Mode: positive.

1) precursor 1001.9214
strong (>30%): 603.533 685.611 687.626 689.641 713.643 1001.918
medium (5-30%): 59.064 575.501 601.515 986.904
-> Ion formula probably C63H121N2O6+. This ion alone may not settle the call. Confidence 0.87. tR 11.2 min.

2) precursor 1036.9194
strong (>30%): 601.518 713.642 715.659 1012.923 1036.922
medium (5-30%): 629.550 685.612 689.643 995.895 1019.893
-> Ion C67H122NO6+, likely [M+NH4]+ of C67H118O6; structure open. Class: Glycerolipids. Confidence 0.84. tR 11.3 min.
Annotated peaks: 601.518 C39H69O4+; 629.550 C41H73O4+; 685.612 C45H81O4+; 689.643 C45H85O4+; 713.642 C47H85O4+; 715.659 C47H87O4+; 995.895 C65H119O6+ (loss of C2H3N); 1019.893 C67H119O6+ (loss of NH3); 1036.922 precursor

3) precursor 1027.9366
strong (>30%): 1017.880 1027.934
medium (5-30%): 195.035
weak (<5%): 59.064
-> Ion formula probably C65H123N2O6+. This ion alone may not settle the call. Some main peaks are unassigned, so the spectrum may be mixed. tR 11.3 min.

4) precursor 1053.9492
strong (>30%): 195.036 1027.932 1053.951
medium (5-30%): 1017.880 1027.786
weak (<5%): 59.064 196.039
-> Ion formula probably C67H125N2O6+. This ion alone may not settle the call. Confidence 0.80. tR 11.3 min.
Annotated peaks: 1027.932 C65H123N2O6+ (loss of C2H2); 1053.951 precursor

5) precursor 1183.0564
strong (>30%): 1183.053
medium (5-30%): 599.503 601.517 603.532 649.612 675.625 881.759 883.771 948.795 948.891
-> The ion is C75H140NO8+. tR 11.4 min.

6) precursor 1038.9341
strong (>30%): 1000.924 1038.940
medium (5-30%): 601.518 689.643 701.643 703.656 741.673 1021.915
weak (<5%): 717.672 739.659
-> Ion formula probably C67H124NO6+. Class: Glycerolipids. Confidence 0.74. tR 11.4 min.
Annotated peaks: 601.518 C39H69O4+; 689.643 C45H85O4+; 701.643 C46H85O4+; 703.656 C46H87O4+; 717.672 C47H89O4+; 739.659 C49H87O4+; 741.673 C49H89O4+; 1000.924 C64H122NO6+ (loss of C3H2); 1021.915 C67H121O6+ (loss of NH3); 1038.940 precursor

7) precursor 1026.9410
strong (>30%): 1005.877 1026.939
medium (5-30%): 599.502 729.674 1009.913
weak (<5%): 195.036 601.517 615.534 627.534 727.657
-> The ion is C66H124NO6+. Class: Glycerolipids. Confidence 0.93. tR 11.5 min.
Annotated peaks: 599.502 C39H67O4+; 601.517 C39H69O4+; 615.534 C40H71O4+; 627.534 C41H71O4+; 727.657 C48H87O4+; 729.674 C48H89O4+; 1009.913 C66H121O6+ (loss of NH3); 1026.939 precursor

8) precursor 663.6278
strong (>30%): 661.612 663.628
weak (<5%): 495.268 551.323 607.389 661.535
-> Formula candidates: C43H83O4+ 0.30. tR 11.5 min.

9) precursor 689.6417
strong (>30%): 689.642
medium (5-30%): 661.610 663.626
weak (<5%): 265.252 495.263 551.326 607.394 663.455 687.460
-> Formula candidates: C45H85O4+ 0.56. Top candidate: [M+H]+ of C45H84O4. Assuming C45H85O4+: fragment formulas: 663.626 C43H83O4+, 661.610 C43H81O4+. Mass differences fit C2H4 to 661.610. tR 11.5 min.

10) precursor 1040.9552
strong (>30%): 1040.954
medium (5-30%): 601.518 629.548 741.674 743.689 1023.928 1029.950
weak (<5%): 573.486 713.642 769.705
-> Ion formula probably C67H126NO6+. tR 11.6 min.
Annotated peaks: 573.486 C37H65O4+; 601.518 C39H69O4+; 629.548 C41H73O4+; 713.642 C47H85O4+; 741.674 C49H89O4+; 743.689 C49H91O4+; 769.705 C51H93O4+; 1023.928 C67H123O6+ (loss of NH3); 1040.954 precursor

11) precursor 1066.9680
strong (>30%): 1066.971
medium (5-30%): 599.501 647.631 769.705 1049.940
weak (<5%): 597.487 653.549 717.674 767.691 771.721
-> Ion formula probably C69H128NO6+. tR 11.7 min.
Annotated peaks: 597.487 C39H65O4+; 599.501 C39H67O4+; 647.631 C43H83O3+; 653.549 C43H73O4+; 717.674 C47H89O4+; 767.691 C51H91O4+; 769.705 C51H93O4+; 771.721 C51H95O4+; 1049.940 C69H125O6+ (loss of NH3); 1066.971 precursor

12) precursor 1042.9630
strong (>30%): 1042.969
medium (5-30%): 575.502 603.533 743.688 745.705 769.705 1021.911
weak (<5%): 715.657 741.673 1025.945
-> Ion formula probably C67H128NO6+. tR 11.8 min.
Annotated peaks: 575.502 C37H67O4+; 603.533 C39H71O4+; 715.657 C47H87O4+; 741.673 C49H89O4+; 743.688 C49H91O4+; 745.705 C49H93O4+; 769.705 C51H93O4+; 1025.945 C67H125O6+ (loss of NH3); 1042.969 precursor

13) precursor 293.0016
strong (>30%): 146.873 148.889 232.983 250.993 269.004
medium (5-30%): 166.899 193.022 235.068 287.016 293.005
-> Mass differences fit C2H2O to 250.993, C2H4O2 to 232.983. tR 12.8 min.

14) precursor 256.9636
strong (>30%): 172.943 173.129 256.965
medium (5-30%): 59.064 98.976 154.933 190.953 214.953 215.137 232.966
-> Reads as inorganic or metal-containing ion. Confidence 0.80. tR 13.1 min.

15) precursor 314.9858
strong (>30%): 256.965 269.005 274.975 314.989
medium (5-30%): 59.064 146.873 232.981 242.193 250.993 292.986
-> Reads as inorganic or metal-containing ion. Confidence 0.80. tR 13.7 min.

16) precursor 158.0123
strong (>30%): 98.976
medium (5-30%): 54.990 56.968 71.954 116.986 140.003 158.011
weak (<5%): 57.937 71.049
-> Reads as inorganic or metal-containing ion. Confidence 0.80. tR 14.0 min.

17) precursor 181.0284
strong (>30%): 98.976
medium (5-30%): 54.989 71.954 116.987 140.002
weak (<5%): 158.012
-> Likely calcium adduct ion: CaC6H9N2O2+. Confidence 0.89. tR 14.0 min.

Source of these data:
Source: Rattus norvegicus
Preparation in this study: Lipid extraction from supraspinatus muscle.
Sample metadata: setting: left shoulder; health: rotator cuff tear; material: supraspinatus muscle; time: 60 days after surgery
Study: Metabolomics Workbench ST000666 - GNPS - Rat Rotator Cuff Lipidomics
Accession: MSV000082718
